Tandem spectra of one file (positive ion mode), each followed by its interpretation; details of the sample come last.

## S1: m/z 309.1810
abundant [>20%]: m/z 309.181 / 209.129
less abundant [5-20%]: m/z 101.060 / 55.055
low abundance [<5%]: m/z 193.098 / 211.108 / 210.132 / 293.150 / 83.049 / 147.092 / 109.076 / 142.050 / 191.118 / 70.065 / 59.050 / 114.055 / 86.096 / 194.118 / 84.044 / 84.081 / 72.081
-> Tentative composition C16H25N2O4+. RT = 2.3 min.
Peaks:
- m/z 55.055 C4H7+
- m/z 83.049 C5H7O+
- m/z 101.060 C5H9O2+
- m/z 109.076 C6H9N2+
- m/z 142.050 C6H8NO3+
- m/z 147.092 C9H11N2+
- m/z 193.098 C10H13N2O2+
- m/z 209.129 C11H17N2O2+
- m/z 211.108 C10H15N2O3+
- m/z 293.150 C15H21N2O4+
- m/z 309.181 C16H25N2O4+ (precursor)

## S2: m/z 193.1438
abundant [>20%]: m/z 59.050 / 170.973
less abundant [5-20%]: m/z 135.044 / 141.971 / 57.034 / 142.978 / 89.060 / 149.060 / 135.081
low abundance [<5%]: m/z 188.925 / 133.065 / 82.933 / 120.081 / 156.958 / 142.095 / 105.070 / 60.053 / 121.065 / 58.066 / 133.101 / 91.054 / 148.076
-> Tentative composition C9H21O4+. Class: Organooxygen compounds. RT = 2.2 min.
Chance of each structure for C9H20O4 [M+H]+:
- 2-[2-(2-hydroxypropoxy)propoxy]propan-1-ol, CC(O)COC(C)COC(C)CO: 0.16
- 3-[3-(3-hydroxypropoxy)propoxy]propan-1-ol, OCCCOCCCOCCCO: 0.11
- not listed: 0.73
Peaks:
- m/z 57.034 C3H5O+
- m/z 59.050 C3H7O+
- m/z 89.060 C4H9O2+

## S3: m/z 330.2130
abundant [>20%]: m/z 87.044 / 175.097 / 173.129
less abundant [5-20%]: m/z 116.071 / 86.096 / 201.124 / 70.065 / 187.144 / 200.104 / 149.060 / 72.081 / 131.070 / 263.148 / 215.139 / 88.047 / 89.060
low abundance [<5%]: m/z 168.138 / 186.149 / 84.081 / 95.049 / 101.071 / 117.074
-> Tentative composition C14H28N5O4+. The call may need more than this one scan. RT = 2.1 min.
Peaks:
- m/z 70.065 C4H8N+
- m/z 72.081 C4H10N+
- m/z 86.096 C5H12N+
- m/z 87.044 C4H7O2+
- m/z 116.071 C5H10NO2+
- m/z 131.070 C6H11O3+
- m/z 149.060 C9H9O2+
- m/z 168.138 C10H18NO+
- m/z 173.129 C8H17N2O2+
- m/z 175.097 C8H15O4+
- m/z 187.144 C9H19N2O2+
- m/z 200.104 C8H14N3O3+
- m/z 201.124 C9H17N2O3+
- m/z 215.139 C10H19N2O3+

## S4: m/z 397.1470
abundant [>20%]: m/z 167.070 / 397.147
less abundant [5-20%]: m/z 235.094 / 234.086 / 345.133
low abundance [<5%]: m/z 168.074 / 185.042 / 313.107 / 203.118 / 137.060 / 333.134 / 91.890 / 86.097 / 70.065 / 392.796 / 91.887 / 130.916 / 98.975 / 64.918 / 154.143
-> Tentatively Dihydrosyringin, COc1cc(CCCO)cc(OC)c1OC1OC(CO)C(O)C(O)C1O or a related isomer (C17H26O9, [M+Na]+). This scan alone may not settle the call. RT = 2.2 min.
Chance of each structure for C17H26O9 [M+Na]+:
- Dihydrosyringin, COc1cc(CCCO)cc(OC)c1OC1OC(CO)C(O)C(O)C1O: 0.35
- not listed: 0.65
Peaks:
- m/z 167.070 C9H11O3+
- m/z 234.086 C11H15NaO4+•
- m/z 235.094 C11H16NaO4+
- m/z 397.147 C17H26NaO9+ (precursor)

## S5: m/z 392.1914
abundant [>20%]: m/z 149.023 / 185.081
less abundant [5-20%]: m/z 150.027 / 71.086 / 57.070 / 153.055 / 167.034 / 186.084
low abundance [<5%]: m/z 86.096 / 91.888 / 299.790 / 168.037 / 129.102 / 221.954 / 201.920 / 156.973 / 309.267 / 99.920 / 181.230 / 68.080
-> Tentative composition C17H30NO9+. RT = 2.1 min.
Peaks:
- m/z 57.070 C4H9+
- m/z 71.086 C5H11+
- m/z 149.023 C8H5O3+
- m/z 153.055 C8H9O3+
- m/z 167.034 C8H7O4+
- m/z 185.081 C9H13O4+

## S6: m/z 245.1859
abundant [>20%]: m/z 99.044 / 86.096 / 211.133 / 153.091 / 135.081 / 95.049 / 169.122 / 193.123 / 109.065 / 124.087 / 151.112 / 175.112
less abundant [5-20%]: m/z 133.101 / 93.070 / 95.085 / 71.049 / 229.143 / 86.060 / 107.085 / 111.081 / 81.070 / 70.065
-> Tentatively Leucylleucine, CC(C)CC(N)C(=O)NC(CC(C)C)C(=O)O or a related isomer (C12H24N2O3, [M+H]+). Class: Carboxylic acids and derivatives. RT = 2.2 min.
Chance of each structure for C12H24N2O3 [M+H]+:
- H-Leu-Ile-OH, CCC(C)C(NC(=O)C(N)CC(C)C)C(=O)O: 0.06
- Leucylleucine, CC(C)CC(N)C(=O)NC(CC(C)C)C(=O)O: 0.05
- not listed: 0.89
Peaks:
- m/z 70.065 C4H8N+
- m/z 71.049 C4H7O+
- m/z 81.070 C6H9+
- m/z 86.060 C4H8NO+
- m/z 86.096 C5H12N+
- m/z 93.070 C7H9+
- m/z 95.049 C6H7O+
- m/z 95.085 C7H11+
- m/z 99.044 C5H7O2+
- m/z 107.085 C8H11+
- m/z 109.065 C7H9O+
- m/z 111.081 C7H11O+
- m/z 133.101 C10H13+
- m/z 135.081 C9H11O+
- m/z 151.112 C10H15O+
- m/z 153.091 C9H13O2+
- m/z 169.122 C10H17O2+

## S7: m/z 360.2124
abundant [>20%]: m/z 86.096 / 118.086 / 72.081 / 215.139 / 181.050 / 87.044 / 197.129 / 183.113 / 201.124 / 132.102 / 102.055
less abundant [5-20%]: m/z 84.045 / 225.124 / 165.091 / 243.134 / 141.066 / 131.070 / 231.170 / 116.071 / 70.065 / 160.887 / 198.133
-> Tentatively Glu-Ile-Val, CCC(C)C(NC(=O)C(N)CCC(=O)O)C(=O)NC(C(=O)O)C(C)C or a related isomer (C16H29N3O6, [M+H]+). Class: Polypeptides. RT = 2.2 min.
Chance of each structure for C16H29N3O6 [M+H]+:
- Glu-Ile-Val, CCC(C)C(NC(=O)C(N)CCC(=O)O)C(=O)NC(C(=O)O)C(C)C: 0.34
- Glu-Leu-Val, CC(C)CC(NC(=O)C(N)CCC(=O)O)C(=O)NC(C(=O)O)C(C)C: 0.09
- not listed: 0.57
Peaks:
- m/z 70.065 C4H8N+
- m/z 72.081 C4H10N+
- m/z 84.045 C4H6NO+
- m/z 86.096 C5H12N+
- m/z 87.044 C4H7O2+
- m/z 102.055 C4H8NO2+
- m/z 116.071 C5H10NO2+
- m/z 118.086 C5H12NO2+
- m/z 131.070 C6H11O3+
- m/z 132.102 C6H14NO2+
- m/z 141.066 C6H9N2O2+
- m/z 165.091 C10H13O2+
- m/z 181.050 C9H9O4+
- m/z 183.113 C9H15N2O2+
- m/z 197.129 C10H17N2O2+
- m/z 201.124 C9H17N2O3+
- m/z 215.139 C10H19N2O3+
- m/z 225.124 C11H17N2O3+
- m/z 231.170 C11H23N2O3+
- m/z 243.134 C11H19N2O4+

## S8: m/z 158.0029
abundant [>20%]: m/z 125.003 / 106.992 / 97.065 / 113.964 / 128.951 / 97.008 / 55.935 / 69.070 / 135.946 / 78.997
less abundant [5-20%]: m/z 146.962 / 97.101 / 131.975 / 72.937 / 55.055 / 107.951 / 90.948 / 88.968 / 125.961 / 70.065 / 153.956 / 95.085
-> Likely iron adduct ion: FeC5H10O2+. RT = 2.1 min

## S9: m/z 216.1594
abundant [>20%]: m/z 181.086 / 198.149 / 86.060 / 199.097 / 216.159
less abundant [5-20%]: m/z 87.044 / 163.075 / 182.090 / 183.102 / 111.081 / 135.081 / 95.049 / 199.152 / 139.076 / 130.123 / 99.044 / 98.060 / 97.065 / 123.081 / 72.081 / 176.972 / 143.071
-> C11H22NO3+; most likely C11H21NO3 as [M+H]+. No structure assigned. RT = 2.2 min

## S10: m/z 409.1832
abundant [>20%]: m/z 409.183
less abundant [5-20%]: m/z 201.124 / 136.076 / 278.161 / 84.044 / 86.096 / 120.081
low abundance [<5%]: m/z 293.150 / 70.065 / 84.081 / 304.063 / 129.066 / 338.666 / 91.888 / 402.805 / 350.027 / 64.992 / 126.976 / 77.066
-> Low-mass fragments fit 136.076 C8H10NO+, 129.066 C5H9N2O2+, 120.081 C8H10N+, 86.096 C5H12N+, 84.081 C5H10N+, 84.044 C4H6NO+, 70.065 C4H8N+. Possible markers: 136.076 (tyrosine immonium), 120.081 (phenylalanine immonium), 86.096 (leucine or isoleucine immonium). Candidate ion formulas, none certain: C17H25N6O6+ (67% of fragment height). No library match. RT = 2.3 min

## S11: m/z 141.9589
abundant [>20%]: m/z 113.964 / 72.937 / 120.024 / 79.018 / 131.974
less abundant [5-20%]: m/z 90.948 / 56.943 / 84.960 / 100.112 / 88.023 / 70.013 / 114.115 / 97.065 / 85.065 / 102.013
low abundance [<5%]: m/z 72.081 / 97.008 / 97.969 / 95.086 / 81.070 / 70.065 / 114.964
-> Likely iron adduct ion: FeC3H4NO2+. RT = 2.3 min

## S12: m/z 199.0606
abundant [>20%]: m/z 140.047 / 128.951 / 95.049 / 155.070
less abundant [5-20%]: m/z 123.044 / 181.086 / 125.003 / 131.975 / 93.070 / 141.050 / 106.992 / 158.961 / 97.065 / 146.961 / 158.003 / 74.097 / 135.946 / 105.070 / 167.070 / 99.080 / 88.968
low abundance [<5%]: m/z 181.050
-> Tentatively Syringic acid, COc1cc(C(=O)O)cc(OC)c1O or a related isomer (C9H10O5, [M+H]+). Class: Benzene and substituted derivatives. RT = 2.3 min.
Chance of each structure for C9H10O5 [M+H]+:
- Syringic acid, COc1cc(C(=O)O)cc(OC)c1O: 0.21
- 3-Hydroxy-4,5-dimethoxybenzoic acid, COc1cc(C(=O)O)cc(O)c1OC: 0.12
- not listed: 0.67
Peaks:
- m/z 93.070 C7H9+
- m/z 95.049 C6H7O+
- m/z 97.065 C6H9O+
- m/z 99.080 C6H11O+
- m/z 123.044 C7H7O2+
- m/z 140.047 C7H8O3+•
- m/z 155.070 C8H11O3+
- m/z 181.050 C9H9O4+

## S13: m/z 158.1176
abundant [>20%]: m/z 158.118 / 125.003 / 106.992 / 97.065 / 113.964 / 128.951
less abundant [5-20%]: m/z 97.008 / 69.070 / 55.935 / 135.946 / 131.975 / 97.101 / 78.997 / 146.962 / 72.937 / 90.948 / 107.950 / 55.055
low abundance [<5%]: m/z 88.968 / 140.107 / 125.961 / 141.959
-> Composition C8H16NO2+; not identified further. Much of the strong signal is not assigned to this ion. RT = 2.1 min

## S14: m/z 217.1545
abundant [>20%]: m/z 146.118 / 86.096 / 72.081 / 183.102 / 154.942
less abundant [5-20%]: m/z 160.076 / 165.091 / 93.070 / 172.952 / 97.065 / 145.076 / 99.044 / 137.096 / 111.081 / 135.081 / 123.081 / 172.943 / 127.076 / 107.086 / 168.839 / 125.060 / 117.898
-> C10H21N2O3+; most likely C10H20N2O3 as [M+H]+. No structure assigned. RT = 2.1 min.
Peaks:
- m/z 72.081 C4H10N+
- m/z 86.096 C5H12N+
- m/z 93.070 C7H9+
- m/z 97.065 C6H9O+
- m/z 99.044 C5H7O2+
- m/z 107.086 C8H11+
- m/z 111.081 C7H11O+
- m/z 123.081 C8H11O+
- m/z 125.060 C7H9O2+
- m/z 127.076 C7H11O2+
- m/z 135.081 C9H11O+
- m/z 137.096 C9H13O+
- m/z 146.118 C7H16NO2+

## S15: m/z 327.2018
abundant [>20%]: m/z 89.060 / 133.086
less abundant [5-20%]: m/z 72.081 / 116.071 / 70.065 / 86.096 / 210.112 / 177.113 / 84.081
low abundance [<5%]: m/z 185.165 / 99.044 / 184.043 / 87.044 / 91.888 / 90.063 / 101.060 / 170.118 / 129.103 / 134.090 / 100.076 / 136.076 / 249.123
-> Low-mass fragments fit 133.086 C6H13O3+, 116.071 C5H10NO2+, 89.060 C4H9O2+, 86.096 C5H12N+, 84.081 C5H10N+, 72.081 C4H10N+, 70.065 C4H8N+. Possible markers: 133.086 (polyethylene glycol unit), 89.060 (polyethylene glycol unit). No formula scored well. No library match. RT = 2.2 min

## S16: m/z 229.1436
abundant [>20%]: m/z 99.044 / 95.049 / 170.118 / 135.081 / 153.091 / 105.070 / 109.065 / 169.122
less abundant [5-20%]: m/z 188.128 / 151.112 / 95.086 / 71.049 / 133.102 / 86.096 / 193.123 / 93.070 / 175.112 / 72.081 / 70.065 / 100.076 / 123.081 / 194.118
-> Precursor loses 2 H2O to 193.123, C2H4O2 to 169.122. Low-mass fragments fit 170.118 C9H16NO2+, 169.122 C10H17O2+, 151.112 C10H15O+, 123.081 C8H11O+, 109.065 C7H9O+, 99.044 C5H7O2+, 95.086 C7H11+, 95.049 C6H7O+, 93.070 C7H9+, 86.096 C5H12N+, 72.081 C4H10N+, 71.049 C4H7O+, 70.065 C4H8N+. No formula scored well. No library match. RT = 2.3 min

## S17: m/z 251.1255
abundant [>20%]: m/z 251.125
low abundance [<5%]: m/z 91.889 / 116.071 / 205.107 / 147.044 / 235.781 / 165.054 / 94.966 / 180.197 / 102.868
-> Tentative composition C12H20NaO4+. Another ion of the same compound would help confirm this. RT = 2.2 min

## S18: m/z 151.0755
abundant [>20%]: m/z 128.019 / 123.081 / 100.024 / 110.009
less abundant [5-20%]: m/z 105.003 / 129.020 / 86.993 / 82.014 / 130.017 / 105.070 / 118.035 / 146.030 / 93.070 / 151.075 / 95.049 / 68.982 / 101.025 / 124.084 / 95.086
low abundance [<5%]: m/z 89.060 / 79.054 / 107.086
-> Composition C9H11O2+; not identified further. Much of the strong signal is not assigned to this ion. RT = 2.2 min

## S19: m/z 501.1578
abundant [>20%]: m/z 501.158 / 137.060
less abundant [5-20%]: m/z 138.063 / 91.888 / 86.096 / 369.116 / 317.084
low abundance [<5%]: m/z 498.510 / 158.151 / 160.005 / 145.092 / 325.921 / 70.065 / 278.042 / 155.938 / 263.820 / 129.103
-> C20H30NaO13+; most likely C20H30O13 as [M+Na]+. No structure assigned. This scan alone may not settle the call. RT = 2.1 min.
Peaks:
- m/z 137.060 C8H9O2+
- m/z 317.084 C11H18NaO9+
- m/z 369.116 C15H22NaO9+
- m/z 501.158 C20H30NaO13+ (precursor)

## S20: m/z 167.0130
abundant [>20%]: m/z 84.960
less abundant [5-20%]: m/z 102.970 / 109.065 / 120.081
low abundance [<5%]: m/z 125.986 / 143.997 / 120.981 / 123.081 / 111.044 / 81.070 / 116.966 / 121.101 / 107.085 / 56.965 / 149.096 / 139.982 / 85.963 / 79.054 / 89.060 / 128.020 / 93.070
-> Likely calcium adduct ion: CaC5H7N2O2+. RT = 2.2 min

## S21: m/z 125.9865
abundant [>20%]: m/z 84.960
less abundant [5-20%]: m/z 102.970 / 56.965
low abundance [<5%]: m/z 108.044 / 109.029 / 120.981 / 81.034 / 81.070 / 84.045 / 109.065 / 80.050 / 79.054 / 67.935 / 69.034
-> Likely calcium adduct ion: CaC3H4NO2+. RT = 2.1 min

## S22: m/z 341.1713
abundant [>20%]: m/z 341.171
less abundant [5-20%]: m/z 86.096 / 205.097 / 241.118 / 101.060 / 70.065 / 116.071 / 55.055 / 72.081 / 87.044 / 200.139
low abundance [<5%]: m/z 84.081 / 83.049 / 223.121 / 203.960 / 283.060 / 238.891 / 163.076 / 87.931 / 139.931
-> C16H25N2O6+; most likely C16H24N2O6 as [M+H]+. No structure assigned. This scan alone may not settle the call. RT = 2.2 min.
Chance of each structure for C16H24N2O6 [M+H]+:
- Miridesap, O=C(O)C1CCCN1C(=O)CCCCC(=O)N1CCCC1C(=O)O: 0.41
- not listed: 0.59
Peaks:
- m/z 55.055 C4H7+
- m/z 70.065 C4H8N+
- m/z 72.081 C4H10N+
- m/z 83.049 C5H7O+
- m/z 84.081 C5H10N+
- m/z 86.096 C5H12N+
- m/z 87.044 C4H7O2+
- m/z 101.060 C5H9O2+
- m/z 116.071 C5H10NO2+
- m/z 163.076 C10H11O2+
- m/z 205.097 C11H13N2O2+
- m/z 223.121 C12H17NO3+•
- m/z 241.118 C11H17N2O4+
- m/z 341.171 C16H25N2O6+ (precursor)

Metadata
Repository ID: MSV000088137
